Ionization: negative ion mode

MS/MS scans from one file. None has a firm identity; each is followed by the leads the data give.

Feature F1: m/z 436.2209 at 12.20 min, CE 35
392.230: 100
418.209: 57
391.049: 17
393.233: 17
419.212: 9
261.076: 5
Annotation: Best ion formula, uncertain: C20H30N5O6-.
Annotated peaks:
418.209 C20H28N5O5- loss of H2O
392.230 C19H30N5O4- loss of CO2
261.076 C14H13O5-

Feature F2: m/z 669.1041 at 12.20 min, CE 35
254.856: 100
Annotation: Reads as inorganic or metal-containing ion.

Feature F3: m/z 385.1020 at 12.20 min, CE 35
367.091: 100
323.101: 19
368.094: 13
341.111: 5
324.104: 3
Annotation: Tentatively Carboxyethyllumazine, O=C(O)CCc1nc2c(O)nc(O)nc2n(CC(O)C(O)C(O)CO)c1=O (C14H18N4O9, [M-H]-).
Annotated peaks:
367.091 C14H15N4O8- loss of H2O
341.111 C13H17N4O7- loss of CO2
323.101 C13H15N4O6- loss of CH2O3
